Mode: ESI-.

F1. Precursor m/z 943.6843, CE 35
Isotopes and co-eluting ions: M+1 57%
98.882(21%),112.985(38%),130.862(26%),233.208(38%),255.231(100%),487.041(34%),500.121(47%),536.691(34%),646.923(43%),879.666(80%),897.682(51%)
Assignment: Neutral losses: CH2O2 to 897.682, CH2O2 + H2O to 879.666. No formula scored well. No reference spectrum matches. Observed at 493 s.

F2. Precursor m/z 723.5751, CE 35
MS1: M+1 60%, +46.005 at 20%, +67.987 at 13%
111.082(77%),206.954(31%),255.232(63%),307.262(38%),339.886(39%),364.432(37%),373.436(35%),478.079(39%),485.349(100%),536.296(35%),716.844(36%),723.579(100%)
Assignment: Likely formula C43H80O8 ([M-H]-, ion C43H79O8-). Likely class: Glycerolipids. A better scan would help confirm this. Estimated probability 0.93. Observed at 483 s.
Peaks:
111.082 C7H11O-
255.232 C16H31O2-
307.262 C20H35O2-
485.349 C27H49O7-
723.579 C43H79O8- (precursor)

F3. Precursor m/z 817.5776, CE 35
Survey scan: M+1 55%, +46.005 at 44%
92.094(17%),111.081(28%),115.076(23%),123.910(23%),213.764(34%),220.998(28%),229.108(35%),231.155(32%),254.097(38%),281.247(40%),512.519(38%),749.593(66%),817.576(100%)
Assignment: Best ion formula, uncertain: C46H82NaO10-. This ion alone may not settle the call. Estimated probability 0.53. Observed at 498 s.
Peaks:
111.081 C7H11O-
115.076 C6H11O2-
229.108 C11H17O5-
817.576 C46H82NaO10- (precursor)

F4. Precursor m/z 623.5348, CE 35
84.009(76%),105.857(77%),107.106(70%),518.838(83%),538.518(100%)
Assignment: Likely inorganic or metal-containing ion. Estimated probability 0.65. The spectrum may be mixed. Observed at 485 s.

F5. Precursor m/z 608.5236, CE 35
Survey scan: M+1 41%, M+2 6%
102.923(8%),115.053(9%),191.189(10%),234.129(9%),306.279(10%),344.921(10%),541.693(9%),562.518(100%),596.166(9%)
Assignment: Best ion formula, uncertain: C37H70NO5-. Estimated probability 0.77. Observed at 478 s.
Peaks:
306.279 C20H36NO-
562.518 C36H68NO3- (loss of CH2O2)

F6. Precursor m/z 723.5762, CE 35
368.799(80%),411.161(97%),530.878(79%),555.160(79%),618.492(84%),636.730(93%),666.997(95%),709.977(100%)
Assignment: Composition C43H79O8-; not identified further. A better scan would help confirm this. Some main peaks are unassigned, so the spectrum may be mixed. The spectrum may be mixed. Observed at 490 s.

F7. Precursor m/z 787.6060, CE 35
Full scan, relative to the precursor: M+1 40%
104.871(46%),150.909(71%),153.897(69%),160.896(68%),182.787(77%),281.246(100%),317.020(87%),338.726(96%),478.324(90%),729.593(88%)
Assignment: Best ion formula, uncertain: C48H83O8-. A better scan would help confirm this. Some main peaks are unassigned, so the spectrum may be mixed. Observed at 486 s.

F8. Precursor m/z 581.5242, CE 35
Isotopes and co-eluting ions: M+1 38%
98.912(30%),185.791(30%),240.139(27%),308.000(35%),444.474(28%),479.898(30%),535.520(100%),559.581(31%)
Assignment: Best ion formula, uncertain: C35H69N2O4-. Some main peaks are unassigned, so the spectrum may be mixed. Observed at 482 s.

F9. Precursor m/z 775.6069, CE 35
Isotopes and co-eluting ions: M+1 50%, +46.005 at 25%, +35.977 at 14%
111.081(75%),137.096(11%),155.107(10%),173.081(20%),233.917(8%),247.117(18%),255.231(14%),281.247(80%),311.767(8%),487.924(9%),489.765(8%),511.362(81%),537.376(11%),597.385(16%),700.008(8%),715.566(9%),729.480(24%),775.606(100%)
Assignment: Best ion formula, uncertain: C47H83O8-. Observed at 491 s.
Peaks:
111.081 C7H11O-
137.096 C9H13O-
155.107 C9H15O2-
173.081 C8H13O4-
247.117 C11H19O6-
255.231 C16H31O2-
281.247 C18H33O2-
511.362 C29H51O7-
537.376 C31H53O7-
775.606 C47H83O8- (precursor)

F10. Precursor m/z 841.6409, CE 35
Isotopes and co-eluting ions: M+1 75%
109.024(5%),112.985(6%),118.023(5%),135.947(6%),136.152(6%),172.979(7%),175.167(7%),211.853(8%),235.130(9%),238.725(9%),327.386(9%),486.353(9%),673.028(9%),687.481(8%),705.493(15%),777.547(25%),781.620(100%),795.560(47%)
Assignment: [M+HCOO]- of SM 41:3;O2, C46H89N2O6P. A better scan would help confirm this. Estimated probability 0.92. Observed at 486 s.
Peaks:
235.130 C9H19N2O5-
486.353 C23H53NO7P-
781.620 C45H86N2O6P- (loss of C2H4O2)

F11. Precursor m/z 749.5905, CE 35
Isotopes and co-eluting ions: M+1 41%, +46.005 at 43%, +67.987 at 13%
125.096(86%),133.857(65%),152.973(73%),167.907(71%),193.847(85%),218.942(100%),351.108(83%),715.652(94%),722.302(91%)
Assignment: Composition C45H81O8-; not identified further. A better scan would help confirm this. Some main peaks are unassigned, so the spectrum may be mixed. Observed at 475 s.

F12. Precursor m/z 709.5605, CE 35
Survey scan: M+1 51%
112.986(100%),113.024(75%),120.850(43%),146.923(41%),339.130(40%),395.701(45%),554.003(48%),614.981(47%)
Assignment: Best ion formula, uncertain: C42H77O8-. This ion alone may not settle the call. Some main peaks are unassigned, so the spectrum may be mixed. Observed at 497 s.

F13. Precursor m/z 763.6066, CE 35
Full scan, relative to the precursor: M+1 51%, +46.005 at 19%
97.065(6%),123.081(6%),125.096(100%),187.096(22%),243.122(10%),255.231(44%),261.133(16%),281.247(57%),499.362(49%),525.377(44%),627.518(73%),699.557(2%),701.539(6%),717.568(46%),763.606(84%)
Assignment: Best ion formula, uncertain: C46H83O8-. Observed at 498 s.
Peaks:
97.065 C6H9O-
123.081 C8H11O-
125.096 C8H13O-
187.096 C9H15O4-
243.122 C12H19O5-
255.231 C16H31O2-
261.133 C12H21O6-
281.247 C18H33O2-
499.362 C28H51O7-
525.377 C30H53O7-
627.518 C37H71O7-
701.539 C43H73O7- (loss of C3H10O)
717.568 C44H77O7- (loss of C2H6O)
763.606 C46H83O8- (precursor)

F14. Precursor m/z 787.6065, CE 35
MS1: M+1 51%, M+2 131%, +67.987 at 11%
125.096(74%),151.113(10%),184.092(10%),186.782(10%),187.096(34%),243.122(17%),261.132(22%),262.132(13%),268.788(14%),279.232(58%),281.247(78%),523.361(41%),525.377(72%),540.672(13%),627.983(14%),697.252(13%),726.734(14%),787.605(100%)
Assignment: Best ion formula, uncertain: C48H83O8-. Observed at 474 s.
Peaks:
125.096 C8H13O-
151.113 C10H15O-
187.096 C9H15O4-
243.122 C12H19O5-
261.132 C12H21O6-
279.232 C18H31O2-
281.247 C18H33O2-
523.361 C30H51O7-
525.377 C30H53O7-
787.605 C48H83O8- (precursor)

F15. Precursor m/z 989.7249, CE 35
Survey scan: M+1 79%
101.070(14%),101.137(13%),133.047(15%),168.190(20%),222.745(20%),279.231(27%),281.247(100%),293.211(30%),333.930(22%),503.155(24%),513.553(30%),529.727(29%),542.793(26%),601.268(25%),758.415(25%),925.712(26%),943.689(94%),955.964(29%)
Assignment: Neutral losses: CH2O2 + H2O to 925.712. No formula scored well. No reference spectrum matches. Observed at 492 s.

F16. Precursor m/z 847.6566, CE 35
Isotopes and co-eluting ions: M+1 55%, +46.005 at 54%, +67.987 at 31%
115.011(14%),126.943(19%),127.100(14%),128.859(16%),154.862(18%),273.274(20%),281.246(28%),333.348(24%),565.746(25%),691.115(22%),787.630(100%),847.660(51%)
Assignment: Likely the lipid SM 40:1;O3 (C45H91N2O7P, [M+HCOO]-). A better scan would help confirm this. Estimated probability 0.73. Observed at 478 s.
Peaks:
281.246 C18H33O2-
333.348 C24H45-
787.630 C44H88N2O7P- (loss of C2H4O2)
847.660 C46H92N2O9P- (precursor)

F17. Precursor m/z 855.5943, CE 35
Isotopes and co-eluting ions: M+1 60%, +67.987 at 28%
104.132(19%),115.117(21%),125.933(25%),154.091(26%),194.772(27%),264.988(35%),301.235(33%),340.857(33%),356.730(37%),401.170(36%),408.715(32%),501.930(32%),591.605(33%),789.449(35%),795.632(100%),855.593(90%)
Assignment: Composition C49H84NaO10-; not identified further. This ion alone may not settle the call. Some main peaks are unassigned, so the spectrum may be mixed. Observed at 475 s.

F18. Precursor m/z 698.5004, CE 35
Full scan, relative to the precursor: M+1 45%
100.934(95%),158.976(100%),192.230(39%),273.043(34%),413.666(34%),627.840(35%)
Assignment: Likely inorganic or metal-containing ion. Estimated probability 0.65. Observed at 487 s.

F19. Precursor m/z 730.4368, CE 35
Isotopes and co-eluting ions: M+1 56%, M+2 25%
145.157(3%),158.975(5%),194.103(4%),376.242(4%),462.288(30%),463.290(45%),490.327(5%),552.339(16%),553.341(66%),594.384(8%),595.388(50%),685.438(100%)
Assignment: Ranked ion formulas (unconfirmed): C37H64NO13-, score 0.49. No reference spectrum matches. Observed at 472 s.

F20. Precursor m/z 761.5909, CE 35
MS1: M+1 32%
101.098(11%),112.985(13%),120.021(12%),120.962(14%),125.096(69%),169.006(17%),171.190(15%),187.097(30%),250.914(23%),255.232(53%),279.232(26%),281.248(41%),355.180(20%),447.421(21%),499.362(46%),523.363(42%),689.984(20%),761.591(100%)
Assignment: Best ion formula, uncertain: C46H81O8-. Observed at 472 s.
Peaks:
101.098 C6H13O-
125.096 C8H13O-
187.097 C9H15O4-
255.232 C16H31O2-
279.232 C18H31O2-
281.248 C18H33O2-
447.421 C30H55O2-
499.362 C28H51O7-
523.363 C30H51O7-
761.591 C46H81O8- (precursor)

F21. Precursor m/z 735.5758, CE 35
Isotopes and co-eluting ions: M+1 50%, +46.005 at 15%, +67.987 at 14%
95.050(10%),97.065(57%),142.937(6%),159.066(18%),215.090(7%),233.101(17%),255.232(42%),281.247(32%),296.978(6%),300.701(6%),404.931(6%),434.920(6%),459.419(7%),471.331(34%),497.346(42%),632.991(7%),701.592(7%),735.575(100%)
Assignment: Best ion formula, uncertain: C44H79O8-. Observed at 476 s.
Peaks:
95.050 C6H7O-
97.065 C6H9O-
159.066 C7H11O4-
215.090 C10H15O5-
233.101 C10H17O6-
255.232 C16H31O2-
281.247 C18H33O2-
459.419 C31H55O2-
471.331 C26H47O7-
497.346 C28H49O7-
735.575 C44H79O8- (precursor)

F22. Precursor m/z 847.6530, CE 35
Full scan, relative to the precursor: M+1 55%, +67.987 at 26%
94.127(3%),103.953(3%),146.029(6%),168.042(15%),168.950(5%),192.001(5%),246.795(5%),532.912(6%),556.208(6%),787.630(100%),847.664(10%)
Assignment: Likely the lipid SM 40:1;O3 (C45H91N2O7P, [M+HCOO]-). A better scan would help confirm this. Estimated probability 0.73. Observed at 475 s.
Peaks:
168.042 C4H11NO4P-
787.630 C44H88N2O7P- (loss of C2H4O2)

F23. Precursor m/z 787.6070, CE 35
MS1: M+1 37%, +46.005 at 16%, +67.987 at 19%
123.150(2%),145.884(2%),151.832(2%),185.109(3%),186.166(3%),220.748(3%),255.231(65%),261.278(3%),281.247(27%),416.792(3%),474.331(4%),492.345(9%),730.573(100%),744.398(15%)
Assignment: Best ion formula, uncertain: C48H83O8-. Observed at 482 s.
Peaks:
255.231 C16H31O2-
281.247 C18H33O2-

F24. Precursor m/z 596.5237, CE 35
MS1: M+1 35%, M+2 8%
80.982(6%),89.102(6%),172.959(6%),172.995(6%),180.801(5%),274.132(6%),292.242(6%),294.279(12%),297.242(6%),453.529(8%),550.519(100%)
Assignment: Best ion formula, uncertain: C36H70NO5-. Likely class: Sphingolipids. Estimated probability 0.76. Observed at 487 s.
Peaks:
80.982 HO5-
294.279 C19H36NO-
297.242 C18H33O3-
550.519 C35H68NO3- (loss of CH2O2)

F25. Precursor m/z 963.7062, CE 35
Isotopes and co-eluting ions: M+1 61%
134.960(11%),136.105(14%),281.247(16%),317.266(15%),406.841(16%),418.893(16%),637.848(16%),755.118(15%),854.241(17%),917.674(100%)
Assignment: Best ion formula, uncertain: C56H100O10P-. Some main peaks are unassigned, so the spectrum may be mixed. Observed at 494 s.

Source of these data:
Sample origin: Homo sapiens
MS platform: Obitrap ID-X Tribrid
This injection: method: HILIC, negative ESI, metabolomics; time: 2-10 days (fresh, pre-placement); clinical group: deceased body donor; material: tibial bone; decomposition stage: Fresh
Project: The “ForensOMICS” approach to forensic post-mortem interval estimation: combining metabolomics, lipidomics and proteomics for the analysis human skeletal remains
